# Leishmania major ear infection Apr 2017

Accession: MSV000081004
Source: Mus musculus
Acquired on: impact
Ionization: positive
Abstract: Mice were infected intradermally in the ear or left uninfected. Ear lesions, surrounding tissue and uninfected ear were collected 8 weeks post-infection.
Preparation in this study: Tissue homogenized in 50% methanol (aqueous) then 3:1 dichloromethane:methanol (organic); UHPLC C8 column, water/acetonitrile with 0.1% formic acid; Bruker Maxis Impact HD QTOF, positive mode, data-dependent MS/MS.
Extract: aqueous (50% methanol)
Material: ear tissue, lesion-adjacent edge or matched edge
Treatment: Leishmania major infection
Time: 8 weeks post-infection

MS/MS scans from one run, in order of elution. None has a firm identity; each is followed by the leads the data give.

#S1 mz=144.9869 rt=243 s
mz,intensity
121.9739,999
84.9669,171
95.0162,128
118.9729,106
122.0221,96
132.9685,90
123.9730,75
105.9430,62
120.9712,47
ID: Reads as inorganic or metal-containing ion. Estimated probability 0.80.

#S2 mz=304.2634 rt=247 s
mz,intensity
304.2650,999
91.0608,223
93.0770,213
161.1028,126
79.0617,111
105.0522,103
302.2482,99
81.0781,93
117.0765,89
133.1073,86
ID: Ion formula probably C20H34NO+.

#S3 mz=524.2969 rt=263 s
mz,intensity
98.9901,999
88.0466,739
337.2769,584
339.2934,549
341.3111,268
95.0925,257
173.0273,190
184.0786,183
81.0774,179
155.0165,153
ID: Composition C24H47NO9P+; not identified further. Much of the strong signal is not assigned to this ion.

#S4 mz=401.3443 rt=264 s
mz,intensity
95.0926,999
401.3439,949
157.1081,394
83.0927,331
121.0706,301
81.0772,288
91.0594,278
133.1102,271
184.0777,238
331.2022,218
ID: Ion formula probably C27H45O2+. A better scan would help confirm this. Much of the strong signal is not assigned to this ion.

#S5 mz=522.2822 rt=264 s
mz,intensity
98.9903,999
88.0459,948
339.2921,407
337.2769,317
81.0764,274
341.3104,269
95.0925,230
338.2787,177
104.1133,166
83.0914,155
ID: Ion formula probably C24H45NO9P+. Much of the strong signal is not assigned to this ion.

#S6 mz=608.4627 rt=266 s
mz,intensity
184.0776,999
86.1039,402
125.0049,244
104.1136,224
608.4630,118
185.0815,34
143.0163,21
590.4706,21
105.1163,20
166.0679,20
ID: Likely the lipid PC O-24:0 (C32H66NO7P, [M+H]+). Estimated probability 0.76.

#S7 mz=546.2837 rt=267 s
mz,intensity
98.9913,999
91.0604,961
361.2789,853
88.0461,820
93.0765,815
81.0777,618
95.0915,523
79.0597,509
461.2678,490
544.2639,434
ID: Ion formula probably C26H45NO9P+. A better scan would help confirm this.

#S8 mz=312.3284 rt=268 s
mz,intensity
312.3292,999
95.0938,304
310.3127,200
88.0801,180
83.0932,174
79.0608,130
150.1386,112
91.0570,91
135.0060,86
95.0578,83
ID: Ion formula probably C20H42NO+. The call may need more than this one scan.

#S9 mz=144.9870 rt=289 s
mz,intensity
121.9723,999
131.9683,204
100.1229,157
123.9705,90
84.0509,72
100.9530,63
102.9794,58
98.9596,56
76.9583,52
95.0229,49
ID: Reads as inorganic or metal-containing ion. Estimated probability 0.80.

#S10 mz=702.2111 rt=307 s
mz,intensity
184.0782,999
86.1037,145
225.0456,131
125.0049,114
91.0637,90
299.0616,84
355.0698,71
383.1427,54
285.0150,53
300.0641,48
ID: Reads as siloxane background ion. A better scan would help confirm this. Estimated probability 0.93.

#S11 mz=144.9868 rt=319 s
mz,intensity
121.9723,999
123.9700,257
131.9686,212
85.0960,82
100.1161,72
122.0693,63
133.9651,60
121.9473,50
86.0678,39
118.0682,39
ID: Reads as inorganic or metal-containing ion. Estimated probability 0.80.

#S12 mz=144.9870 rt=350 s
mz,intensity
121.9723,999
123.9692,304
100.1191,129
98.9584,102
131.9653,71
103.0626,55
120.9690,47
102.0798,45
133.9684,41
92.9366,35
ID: Reads as inorganic or metal-containing ion. Estimated probability 0.80.

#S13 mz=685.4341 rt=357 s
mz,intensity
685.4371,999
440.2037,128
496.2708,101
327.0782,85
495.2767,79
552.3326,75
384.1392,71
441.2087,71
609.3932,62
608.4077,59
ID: Ion formula probably C42H63NaO4P+. Another ion of the same compound would help confirm this.

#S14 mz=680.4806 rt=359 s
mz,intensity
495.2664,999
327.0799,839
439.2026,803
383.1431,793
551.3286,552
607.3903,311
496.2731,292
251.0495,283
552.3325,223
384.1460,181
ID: Fragments: 495.2664 C30H40O4P+, 439.2026 C26H32O4P+, 383.1431 C22H24O4P+. [M+NH4]+ of C42H63O4P; best candidate, uncertain: Tris(2,4-di-tert-butylphenyl)phosphate, CC(C)(C)c1ccc(OP(=O)(Oc2ccc(C(C)(C)C)cc2C(C)(C)C)Oc2ccc(C(C)(C)C)cc2C(C)(C)C)c(C(C)(C)C)c1. Likely class: Organic phosphoric acids and derivatives. Estimated probability 0.70.
Chance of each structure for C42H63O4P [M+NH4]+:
Tris(2,4-di-tert-butylphenyl)phosphate, CC(C)(C)c1ccc(OP(=O)(Oc2ccc(C(C)(C)C)cc2C(C)(C)C)Oc2ccc(C(C)(C)C)cc2C(C)(C)C)c(C(C)(C)C)c1 (70%)
none of these (30%)

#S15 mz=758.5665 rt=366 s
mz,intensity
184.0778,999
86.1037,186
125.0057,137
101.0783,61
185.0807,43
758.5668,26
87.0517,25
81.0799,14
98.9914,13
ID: C42H81NO8P+; most likely C42H80NO8P as [M+H]+. No structure assigned. A better scan would help confirm this. Estimated probability 0.91.

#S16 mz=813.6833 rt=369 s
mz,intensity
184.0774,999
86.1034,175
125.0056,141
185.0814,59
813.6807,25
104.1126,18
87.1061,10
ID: C47H94N2O6P+; most likely C47H93N2O6P as [M+H]+. No structure assigned. Likely class: Sphingolipids. Estimated probability 0.91.

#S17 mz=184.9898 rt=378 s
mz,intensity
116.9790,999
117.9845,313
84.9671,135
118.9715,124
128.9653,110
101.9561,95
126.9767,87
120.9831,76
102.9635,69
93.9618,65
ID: Reads as inorganic or metal-containing ion. Estimated probability 0.80.

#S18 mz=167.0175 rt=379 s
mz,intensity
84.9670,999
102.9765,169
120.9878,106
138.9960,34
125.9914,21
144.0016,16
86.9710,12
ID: Reads as inorganic or metal-containing ion. Estimated probability 0.80.

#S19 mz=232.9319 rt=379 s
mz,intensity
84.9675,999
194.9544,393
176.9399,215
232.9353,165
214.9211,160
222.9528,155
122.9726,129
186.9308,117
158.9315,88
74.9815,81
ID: Reads as inorganic or metal-containing ion. A better scan would help confirm this. Estimated probability 0.78.

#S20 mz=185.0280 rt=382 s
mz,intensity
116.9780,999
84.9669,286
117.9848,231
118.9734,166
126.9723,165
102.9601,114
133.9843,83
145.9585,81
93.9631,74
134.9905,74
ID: Reads as inorganic or metal-containing ion. A better scan would help confirm this. Estimated probability 0.78.

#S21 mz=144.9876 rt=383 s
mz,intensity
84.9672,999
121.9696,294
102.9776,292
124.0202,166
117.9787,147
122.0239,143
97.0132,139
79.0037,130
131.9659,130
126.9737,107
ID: Reads as inorganic or metal-containing ion. Estimated probability 0.80.

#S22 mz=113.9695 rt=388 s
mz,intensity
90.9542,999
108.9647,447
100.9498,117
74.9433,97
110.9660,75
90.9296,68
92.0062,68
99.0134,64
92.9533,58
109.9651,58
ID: Reads as inorganic or metal-containing ion. A better scan would help confirm this. Estimated probability 0.78.

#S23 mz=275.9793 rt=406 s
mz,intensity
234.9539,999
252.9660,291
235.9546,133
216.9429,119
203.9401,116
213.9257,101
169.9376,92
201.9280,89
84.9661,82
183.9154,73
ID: Reads as inorganic or metal-containing ion. Estimated probability 0.80.

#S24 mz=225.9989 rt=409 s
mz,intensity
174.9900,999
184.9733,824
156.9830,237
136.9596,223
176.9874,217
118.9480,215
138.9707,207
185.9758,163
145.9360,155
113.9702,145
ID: Candidate ion formulas, none certain: C9H8NO2S2+, score 0.29.

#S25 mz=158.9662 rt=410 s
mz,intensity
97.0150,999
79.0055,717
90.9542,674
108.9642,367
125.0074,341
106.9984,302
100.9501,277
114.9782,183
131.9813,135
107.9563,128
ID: Reads as inorganic or metal-containing ion. Estimated probability 0.80.

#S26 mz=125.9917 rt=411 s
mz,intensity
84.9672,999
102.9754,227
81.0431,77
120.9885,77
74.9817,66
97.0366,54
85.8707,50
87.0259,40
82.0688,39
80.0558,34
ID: Reads as inorganic or metal-containing ion. Estimated probability 0.80.

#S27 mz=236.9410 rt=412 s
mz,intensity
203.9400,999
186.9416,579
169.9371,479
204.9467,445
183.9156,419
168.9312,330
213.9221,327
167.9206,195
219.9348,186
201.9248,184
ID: Reads as inorganic or metal-containing ion. Estimated probability 0.80.

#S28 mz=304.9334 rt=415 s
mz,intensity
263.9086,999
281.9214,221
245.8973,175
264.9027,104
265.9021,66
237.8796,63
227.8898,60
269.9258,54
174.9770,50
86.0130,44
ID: Reads as inorganic or metal-containing ion. Estimated probability 0.80.

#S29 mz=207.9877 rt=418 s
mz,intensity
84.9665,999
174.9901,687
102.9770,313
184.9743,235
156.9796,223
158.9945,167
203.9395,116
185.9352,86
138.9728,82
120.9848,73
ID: Reads as inorganic or metal-containing ion. Estimated probability 0.80.
